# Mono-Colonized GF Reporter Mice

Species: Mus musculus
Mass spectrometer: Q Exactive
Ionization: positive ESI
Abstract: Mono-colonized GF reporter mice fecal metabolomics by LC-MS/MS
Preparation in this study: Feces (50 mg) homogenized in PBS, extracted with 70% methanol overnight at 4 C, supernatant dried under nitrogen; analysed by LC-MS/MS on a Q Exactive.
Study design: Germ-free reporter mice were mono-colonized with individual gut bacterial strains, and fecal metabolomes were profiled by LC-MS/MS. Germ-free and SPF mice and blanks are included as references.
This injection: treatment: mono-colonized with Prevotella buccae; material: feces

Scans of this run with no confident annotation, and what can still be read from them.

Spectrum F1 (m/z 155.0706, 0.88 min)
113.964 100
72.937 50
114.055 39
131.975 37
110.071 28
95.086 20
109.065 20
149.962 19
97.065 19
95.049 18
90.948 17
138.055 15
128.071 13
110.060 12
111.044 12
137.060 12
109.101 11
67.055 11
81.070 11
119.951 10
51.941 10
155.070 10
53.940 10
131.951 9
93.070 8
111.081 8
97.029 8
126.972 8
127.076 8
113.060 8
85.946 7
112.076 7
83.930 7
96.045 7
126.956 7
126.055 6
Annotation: Composition C8H11O3+; not identified further. This scan alone may not settle the call. Much of the strong signal is not assigned to this ion.

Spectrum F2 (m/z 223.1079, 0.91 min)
120.081 100 C8H10N+ (C3H5NO3 lost)
166.086 65 C9H12NO2+ (C2H3NO lost)
155.975 44
200.973 31
177.957 22
177.102 20 C10H13N2O+ (CH2O2 lost)
156.983 14
73.029 13 C3H5O2+ (C8H10N2O lost)
141.959 12
165.055 12 C9H9O3+ (C2H6N2 lost)
137.965 12
113.964 11
174.994 9
159.970 9
134.060 9 C8H8NO+ (C3H7NO2 lost)
89.060 8
132.959 8
159.946 7
121.085 6
93.070 6 C7H9+ (C4H6N2O3 lost)
121.065 6 C8H9O+ (C3H6N2O2 lost)
164.931 6
204.077 6
121.102 5 C9H13+ (C2H2N2O3 lost)
122.097 5 C8H12N+ (C3H3NO3 lost)
206.082 5 C11H12NO3+ (NH3 lost)
178.073 4
153.959 4
119.050 4 C8H7O+ (C3H8N2O2 lost)
58.066 4 C3H8N+ (C8H7NO3 lost)
101.060 4 C5H9O2+ (C6H6N2O lost)
135.117 4
177.128 4
57.041 3
65.904 3
80.086 3
Annotation: [M+H]+ of C11H14N2O3; probably Glycyl-phenylalanine, NCC(=O)NC(Cc1ccccc1)C(=O)O or a near isomer. Likely class: Carboxylic acids and derivatives.
Possible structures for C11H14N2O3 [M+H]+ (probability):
  Glycyl-phenylalanine, NCC(=O)NC(Cc1ccccc1)C(=O)O, p=86%
  not listed, p=14%

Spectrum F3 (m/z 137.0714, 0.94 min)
137.071 100 C7H9N2O+ precursor
95.060 43 C5H7N2+ (C2H2O lost)
96.044 15 C5H6NO+ (C2H3N lost)
128.951 14
110.060 13 C6H8NO+ (HCN lost)
91.054 10
82.065 10 C5H8N+ (C2HNO lost)
120.045 9 C7H6NO+ (NH3 lost)
109.065 9
95.086 8
81.070 7 C6H9+ (CN2O lost)
95.049 7 C6H7O+ (CH2N2 lost)
55.935 7
111.055 6 C5H7N2O+ (C2H2 lost)
113.964 6
67.055 6 C5H7+ (C2H2N2O lost)
109.101 6
109.076 5 C6H9N2+ (CO lost)
93.070 5
121.065 5
90.948 4
96.064 4
116.972 4
79.054 4 C6H7+ (CH2N2O lost)
97.065 4 C6H9O+ (CN2 lost)
110.097 4
126.055 4
120.081 3
72.937 3
88.969 3
64.022 3
132.074 3
50.066 2
Annotation: Tentative composition C7H9N2O+. This scan alone may not settle the call.

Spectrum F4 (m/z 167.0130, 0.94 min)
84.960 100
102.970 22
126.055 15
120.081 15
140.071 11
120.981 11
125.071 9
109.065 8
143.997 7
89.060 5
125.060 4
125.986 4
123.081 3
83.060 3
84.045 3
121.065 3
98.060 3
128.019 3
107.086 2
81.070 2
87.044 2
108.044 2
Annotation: Probably not a sample metabolite as such: calcium adduct ion, CaC5H7N2O2+.

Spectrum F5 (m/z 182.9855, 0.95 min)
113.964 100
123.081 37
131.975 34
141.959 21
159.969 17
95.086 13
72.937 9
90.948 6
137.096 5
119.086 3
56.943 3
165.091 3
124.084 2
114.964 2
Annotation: Likely inorganic or metal-containing ion.

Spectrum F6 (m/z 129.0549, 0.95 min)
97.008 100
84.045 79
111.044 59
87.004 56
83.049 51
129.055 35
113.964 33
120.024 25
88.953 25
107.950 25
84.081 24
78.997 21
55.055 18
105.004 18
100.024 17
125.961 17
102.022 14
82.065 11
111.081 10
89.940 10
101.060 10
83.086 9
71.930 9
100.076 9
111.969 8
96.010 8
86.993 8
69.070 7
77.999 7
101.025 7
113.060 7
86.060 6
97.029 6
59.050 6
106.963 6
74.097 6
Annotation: Neutral losses: H2O to 111.044, CH2O2 to 83.049, C2H2O3 to 55.055. Low-mass fragments fit 113.060 C6H9O2+, 111.044 C6H7O2+, 101.060 C5H9O2+, 97.029 C5H5O2+, 84.045 C4H6NO+, 83.049 C5H7O+, 69.070 C5H9+, 59.050 C3H7O+, 55.055 C4H7+.

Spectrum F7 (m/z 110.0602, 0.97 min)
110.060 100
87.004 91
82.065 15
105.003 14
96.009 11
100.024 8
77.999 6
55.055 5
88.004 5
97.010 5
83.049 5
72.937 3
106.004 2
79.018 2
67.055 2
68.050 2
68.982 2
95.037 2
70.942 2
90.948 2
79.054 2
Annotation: Composition C6H8NO+; not identified further. This scan alone may not settle the call. Much of the strong signal is not assigned to this ion.

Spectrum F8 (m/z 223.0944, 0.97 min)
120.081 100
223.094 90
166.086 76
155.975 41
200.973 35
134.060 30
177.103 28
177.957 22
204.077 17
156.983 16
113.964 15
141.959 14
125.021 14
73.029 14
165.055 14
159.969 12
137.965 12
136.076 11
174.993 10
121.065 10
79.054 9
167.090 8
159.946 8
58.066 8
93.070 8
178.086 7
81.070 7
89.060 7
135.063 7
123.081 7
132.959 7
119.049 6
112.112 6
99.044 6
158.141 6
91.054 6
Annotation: Low-mass fragments fit 120.081 C8H10N+, 99.044 C5H7O2+, 93.070 C7H9+, 89.060 C4H9O2+, 81.070 C6H9+, 79.054 C6H7+, 73.029 C3H5O2+, 58.066 C3H8N+.

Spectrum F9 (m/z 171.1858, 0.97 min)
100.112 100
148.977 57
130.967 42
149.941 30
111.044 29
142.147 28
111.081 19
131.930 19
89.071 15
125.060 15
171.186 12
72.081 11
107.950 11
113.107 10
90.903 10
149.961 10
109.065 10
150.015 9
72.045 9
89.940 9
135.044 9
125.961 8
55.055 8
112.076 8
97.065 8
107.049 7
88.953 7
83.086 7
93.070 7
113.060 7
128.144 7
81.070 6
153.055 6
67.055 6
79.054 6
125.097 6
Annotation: Composition C10H23N2+; not identified further. This scan alone may not settle the call. Much of the strong signal is not assigned to this ion.

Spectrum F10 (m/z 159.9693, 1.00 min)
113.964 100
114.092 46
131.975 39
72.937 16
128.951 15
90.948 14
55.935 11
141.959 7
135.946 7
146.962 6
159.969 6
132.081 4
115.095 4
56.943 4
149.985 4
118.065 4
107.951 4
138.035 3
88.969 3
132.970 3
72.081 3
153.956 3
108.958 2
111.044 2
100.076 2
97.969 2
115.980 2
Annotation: Likely inorganic or metal-containing ion.

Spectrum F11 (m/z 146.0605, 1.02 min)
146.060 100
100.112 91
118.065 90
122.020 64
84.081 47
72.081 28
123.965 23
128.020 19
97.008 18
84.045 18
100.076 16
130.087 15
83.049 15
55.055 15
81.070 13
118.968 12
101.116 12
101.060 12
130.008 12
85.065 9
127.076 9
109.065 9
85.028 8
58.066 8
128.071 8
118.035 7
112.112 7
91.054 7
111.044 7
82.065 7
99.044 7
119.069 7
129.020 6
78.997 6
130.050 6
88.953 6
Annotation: Composition C9H8NO+; not identified further. This scan alone may not settle the call. Much of the strong signal is not assigned to this ion.

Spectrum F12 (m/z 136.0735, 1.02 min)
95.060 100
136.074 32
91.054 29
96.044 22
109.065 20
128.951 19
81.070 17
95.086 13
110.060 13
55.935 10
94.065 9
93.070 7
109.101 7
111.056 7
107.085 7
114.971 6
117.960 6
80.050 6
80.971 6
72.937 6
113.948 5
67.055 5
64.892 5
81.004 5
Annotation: Tentative composition C8H10NO+.

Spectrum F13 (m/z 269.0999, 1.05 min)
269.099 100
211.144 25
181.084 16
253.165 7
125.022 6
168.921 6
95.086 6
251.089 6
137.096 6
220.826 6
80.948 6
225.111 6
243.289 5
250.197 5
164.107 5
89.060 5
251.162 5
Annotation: Composition C11H18NaO6+; not identified further. This scan alone may not settle the call.

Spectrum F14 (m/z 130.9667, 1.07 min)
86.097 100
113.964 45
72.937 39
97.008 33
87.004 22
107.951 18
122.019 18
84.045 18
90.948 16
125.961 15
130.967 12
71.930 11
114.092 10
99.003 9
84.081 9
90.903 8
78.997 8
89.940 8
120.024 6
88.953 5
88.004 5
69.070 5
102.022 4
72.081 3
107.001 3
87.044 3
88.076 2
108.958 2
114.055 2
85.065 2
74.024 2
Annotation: Probably not a sample metabolite as such: iron adduct ion, FeC2H5NO2+.

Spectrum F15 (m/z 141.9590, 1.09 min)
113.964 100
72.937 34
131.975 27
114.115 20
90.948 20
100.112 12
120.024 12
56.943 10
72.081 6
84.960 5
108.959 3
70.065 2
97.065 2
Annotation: Likely inorganic or metal-containing ion.

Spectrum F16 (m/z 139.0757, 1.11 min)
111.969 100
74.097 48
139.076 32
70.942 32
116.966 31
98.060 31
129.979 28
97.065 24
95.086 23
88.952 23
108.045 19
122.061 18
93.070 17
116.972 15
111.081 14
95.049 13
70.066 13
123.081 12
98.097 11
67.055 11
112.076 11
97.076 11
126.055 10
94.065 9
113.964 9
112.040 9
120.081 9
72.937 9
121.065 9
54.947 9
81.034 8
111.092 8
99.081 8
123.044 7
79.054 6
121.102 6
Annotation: Neutral losses: CO to 111.081, C2H2O to 97.065, CO2 to 95.086, CH2O2 to 93.070. Low-mass fragments fit 123.044 C7H7O2+, 121.065 C8H9O+, 111.081 C7H11O+, 108.045 C6H6NO+, 99.081 C6H11O+, 98.060 C5H8NO+, 97.076 C5H9N2+, 97.065 C6H9O+, 95.086 C7H11+, 95.049 C6H7O+, 94.065 C6H8N+, 93.070 C7H9+, 81.034 C5H5O+, 79.054 C6H7+, 74.097 C4H12N+, 70.066 C4H8N+, 67.055 C5H7+.
